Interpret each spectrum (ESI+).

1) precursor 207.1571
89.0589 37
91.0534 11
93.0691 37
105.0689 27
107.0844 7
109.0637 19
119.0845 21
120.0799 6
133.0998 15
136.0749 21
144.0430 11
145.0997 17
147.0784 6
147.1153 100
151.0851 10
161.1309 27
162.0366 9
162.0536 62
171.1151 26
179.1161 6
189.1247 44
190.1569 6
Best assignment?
Fragments with one fitting formula: 89.0589 C4H9O2+. Possible markers: 89.0589 (polyethylene glycol unit). Formula: undetermined. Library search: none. Observed at 2.6 min.

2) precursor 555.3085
86.0957 100 C5H12N+
132.1007 5 C6H14NO2+
143.1164 5 C7H15N2O+
171.1113 4 C8H15N2O2+
189.1215 7 C8H17N2O3+
302.2040 6 C14H28N3O4+
339.1997 15 C16H27N4O4+
367.1944 11 C17H27N4O5+
424.2153 10 C19H30N5O6+
Identity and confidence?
Likely formula C25H42N6O8 ([M+H]+, ion C25H43N6O8+). Confidence 0.74. Observed at 2.6 min.

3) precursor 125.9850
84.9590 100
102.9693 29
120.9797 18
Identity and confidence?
Reads as calcium adduct ion (CaC3H4NO2+). Confidence 0.65. Observed at 2.7 min.

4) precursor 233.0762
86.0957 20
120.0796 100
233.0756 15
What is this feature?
Formula candidates: C9H17N2OS2+, score 0.29. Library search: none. Observed at 2.7 min.

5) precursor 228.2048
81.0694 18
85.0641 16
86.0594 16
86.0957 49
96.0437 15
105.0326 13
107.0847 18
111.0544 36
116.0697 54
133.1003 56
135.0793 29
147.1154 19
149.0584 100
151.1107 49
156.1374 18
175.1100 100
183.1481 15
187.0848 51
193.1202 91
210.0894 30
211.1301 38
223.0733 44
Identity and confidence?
Tentative composition C12H26N3O+. This scan alone may not settle the call. Observed at 2.8 min.

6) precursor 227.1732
86.0957 100 C5H12N+
114.0903 16 C6H12NO+
116.1059 6 C6H14NO+
121.0639 4 C8H9O+
149.0042 5
149.0696 29
154.1576 18 C10H20N+ (loss of C2H3NO2)
177.0354 4
179.1162 6 C10H15N2O+ (loss of C2H8O)
182.1523 45 C11H20NO+ (loss of CH3NO)
199.1786 15 C11H23N2O+ (loss of CO)
227.1736 74 precursor
What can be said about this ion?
Likely formula C12H22N2O2 ([M+H]+, ion C12H23N2O2+). Class: Carboxylic acids and derivatives. Confidence 0.87. Observed at 2.8 min.
Possible structures for C12H22N2O2 [M+H]+ (probability): Cyclo(L-leucyl-leucyl), CC(C)CC1NC(=O)C(CC(C)C)NC1=O: 0.41 | Cyclo-(Leu-Ile), CCC(C)C1N=C(O)C(CC(C)C)N=C1O: 0.07 | cyclo(L-isoleucyl-isoleucyl), CCC(C)C1NC(=O)C(C(C)CC)NC1=O: 0.06 | not listed: 0.46

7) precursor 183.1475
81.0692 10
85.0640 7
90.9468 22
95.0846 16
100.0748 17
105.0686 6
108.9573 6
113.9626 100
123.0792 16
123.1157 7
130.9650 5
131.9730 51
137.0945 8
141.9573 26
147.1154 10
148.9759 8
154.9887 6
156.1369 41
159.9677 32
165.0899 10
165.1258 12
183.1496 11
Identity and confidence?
Tentative composition C10H19N2O+. This scan alone may not settle the call. Some main peaks are unassigned, so the spectrum may be mixed. Observed at 2.8 min.

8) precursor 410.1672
91.0533 9 C7H7+
120.0796 100 C8H10N+
130.0638 15 C9H8N+
157.0746 7 C10H9N2+
166.0847 27 C9H12NO2+
175.0849 20 C10H11N2O+
203.0795 52 C11H11N2O2+
245.0897 70 C13H13N2O3+
Which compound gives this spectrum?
Likely formula C22H23N3O5 ([M+H]+, ion C22H24N3O5+). Class: Carboxylic acids and derivatives. Confidence 0.81. Observed at 2.8 min.
Possible structures for C22H23N3O5 [M+H]+ (probability): O=C(CC1NC(=O)C(Cc2ccccc2)NC1=O)NC(Cc1ccccc1)C(=O)O (in silico): 0.17 | not listed: 0.83

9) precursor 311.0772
92.0485 4 C6H6N+
108.0433 28 C6H6NO+
154.0596 3 C6H8N3O2+
155.0674 4
156.0098 55 C6H6NO2S+
156.0753 62 C6H10N3O2+
173.0566 3
218.0210 11 C6H8N3O4S+ (loss of C6H7N)
230.0775 3
245.1008 19 C12H13N4O2+ (loss of H2O2S)
311.0773 100 precursor
What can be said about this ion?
Likely Sulfadimethoxine, COc1cc(NS(=O)(=O)c2ccc(N)cc2)nc(OC)n1 (C12H14N4O4S, [M+H]+). Class: Benzene and substituted derivatives. Confidence 0.79. Observed at 2.9 min.
Possible structures for C12H14N4O4S [M+H]+ (probability): Sulfadimethoxine, COc1cc(NS(=O)(=O)c2ccc(N)cc2)nc(OC)n1: 0.79 | sulphamoprine, COc1cc(OC)nc(NS(=O)(=O)c2ccc(N)cc2)n1: 0.09 | Sulfadoxine, COc1ncnc(NS(=O)(=O)c2ccc(N)cc2)c1OC: 0.05 | not listed: 0.07

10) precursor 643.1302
86.0957 20 C5H12N+
110.0704 5 C5H8N3+
120.0793 6 C8H10N+
129.1011 4 C6H13N2O+
271.0894 19
333.0596 100
342.1267 15
Identity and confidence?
Tentatively Sulfadimethoxine, COc1cc(NS(=O)(=O)c2ccc(N)cc2)nc(OC)n1 or a related isomer (C12H14N4O4S, [2M+Na]+). This ion alone may not settle the call. Confidence 0.60. Observed at 2.9 min.

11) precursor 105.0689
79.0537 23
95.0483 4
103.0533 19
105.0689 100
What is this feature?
Ion formula C8H9+; adduct and structure open. Observed at 2.9 min.

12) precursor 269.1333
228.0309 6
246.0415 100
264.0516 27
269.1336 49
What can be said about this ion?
Ion formula C12H22NaO5+; adduct and structure open. This ion alone may not settle the call. Some main peaks are unassigned, so the spectrum may be mixed. Observed at 2.9 min.

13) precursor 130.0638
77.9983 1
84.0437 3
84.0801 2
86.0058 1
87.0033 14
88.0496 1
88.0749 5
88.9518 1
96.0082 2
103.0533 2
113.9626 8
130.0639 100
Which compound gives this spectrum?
Ion formula C9H8N+; adduct and structure open. This ion alone may not settle the call. Observed at 3.0 min.

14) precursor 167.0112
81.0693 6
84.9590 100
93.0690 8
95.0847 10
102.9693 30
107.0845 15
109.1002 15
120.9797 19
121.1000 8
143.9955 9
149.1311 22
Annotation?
Reads as calcium adduct ion (CaC5H7N2O2+). Confidence 0.52. Observed at 3.0 min.

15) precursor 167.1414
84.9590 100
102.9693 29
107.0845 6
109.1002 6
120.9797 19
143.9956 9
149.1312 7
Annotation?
Ion formula C11H19O+; adduct and structure open. Some main peaks are unassigned, so the spectrum may be mixed. Observed at 3.0 min.

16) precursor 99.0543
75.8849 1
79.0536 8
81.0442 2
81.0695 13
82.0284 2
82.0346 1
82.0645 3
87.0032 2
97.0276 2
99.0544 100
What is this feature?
Likely formula C4H6N2O ([M+H]+, ion C4H7N2O+). Observed at 3.0 min.

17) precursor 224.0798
113.9628 13
131.9731 5
141.9574 15
155.9736 11
159.9679 13
177.9546 6
178.1214 5
179.0588 54 C12H7N2+ (loss of CH3NO)
197.0691 11 C12H9N2O+ (loss of HCN)
200.9714 8
206.1881 5
207.0534 100 C13H7N2O+ (loss of NH3)
224.0802 80 precursor
Best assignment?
Tentatively phenazine-1-carboxamide, NC(=O)c1cccc2nc3ccccc3nc12 (C13H9N3O, [M+H]+). This scan alone may not settle the call. Confidence 0.61. Observed at 3.0 min.
Possible structures for C13H9N3O [M+H]+ (probability): phenazine-1-carboxamide, NC(=O)c1cccc2nc3ccccc3nc12: 0.61 | not listed: 0.39

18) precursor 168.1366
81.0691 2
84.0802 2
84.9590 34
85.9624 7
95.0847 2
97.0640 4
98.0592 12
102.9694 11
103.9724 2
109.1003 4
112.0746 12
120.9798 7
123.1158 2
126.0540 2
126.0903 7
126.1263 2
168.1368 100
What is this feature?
Ion formula C10H18NO+; adduct and structure open. This scan alone may not settle the call. Observed at 3.1 min.

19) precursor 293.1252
120.0432 5 C7H6NO+
120.0797 4 C8H10N+
223.1210 5 C15H15N2+ (loss of C3H2O2)
232.0974 10 C16H12N2+•
246.1127 5
247.1207 96 C17H15N2+ (loss of CH2O2)
265.1309 31 C17H17N2O+ (loss of CO)
275.1151 6 C18H15N2O+ (loss of H2O)
293.1254 100 precursor
Best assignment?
Likely Blebbistatin, Cc1ccc2c(c1)C(=O)C1(O)CCN(c3ccccc3)C1=N2 (C18H16N2O2, [M+H]+). Class: Pyrrolidines. Confidence 0.74. Observed at 3.2 min.
Possible structures for C18H16N2O2 [M+H]+ (probability): Blebbistatin, Cc1ccc2c(c1)C(=O)C1(O)CCN(c3ccccc3)C1=N2: 0.74 | not listed: 0.26

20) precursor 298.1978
86.0957 6 C5H12N+
99.0797 7 C6H11O+
100.0381 4 C4H6NO2+
109.1002 46 C8H13+
115.0380 11 C5H7O3+
132.0432 32 C8H6NO+
132.0641 8 C5H10NO3+
149.1313 9 C11H17+
166.0971 7
167.1416 100 C11H19O+
256.0945 5
298.1987 20 precursor
What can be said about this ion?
Tentative composition C16H28NO4+. Confidence 0.85. Observed at 3.2 min.

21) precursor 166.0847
79.0537 2 C6H7+ (loss of C3H5NO2)
82.0646 2 C5H8N+ (loss of C4H4O2)
93.0689 2 C7H9+ (loss of C2H3NO2)
94.0643 5 C6H8N+ (loss of C3H4O2)
96.0436 3 C5H6NO+ (loss of C4H6O)
106.0643 2 C7H8N+ (loss of C2H4O2)
107.0482 2 C7H7O+ (loss of C2H5NO)
110.0591 5 C6H8NO+ (loss of C3H4O)
120.0434 3 C7H6NO+ (loss of C2H6O)
120.0797 12 C8H10N+ (loss of CH2O2)
123.0667 9 C7H9NO+•
124.0745 6 C7H10NO+ (loss of C2H2O)
124.0854 2
124.1109 8
138.0537 36 C7H8NO2+ (loss of C2H4)
138.0900 5 C8H12NO+ (loss of CO)
138.1264 5
142.9658 4
148.0742 3 C9H10NO+ (loss of H2O)
151.0616 16 C8H9NO2+•
166.0848 100 precursor
Which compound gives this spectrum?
Ion formula C9H12NO2+; adduct and structure open. This scan alone may not settle the call. Confidence 0.97. Observed at 3.2 min.

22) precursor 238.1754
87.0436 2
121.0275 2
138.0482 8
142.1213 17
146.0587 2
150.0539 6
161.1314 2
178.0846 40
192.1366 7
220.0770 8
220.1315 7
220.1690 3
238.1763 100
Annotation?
Ion formula C12H25NNaO2+; adduct and structure open. This ion alone may not settle the call. Observed at 3.2 min.

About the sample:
Source: Homo sapiens
Mass spectrometer: Q Exactive
Sample: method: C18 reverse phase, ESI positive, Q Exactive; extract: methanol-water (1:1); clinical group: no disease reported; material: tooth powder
Project: phase2 1000 teeth
Tags: Teeth, Stains
MassIVE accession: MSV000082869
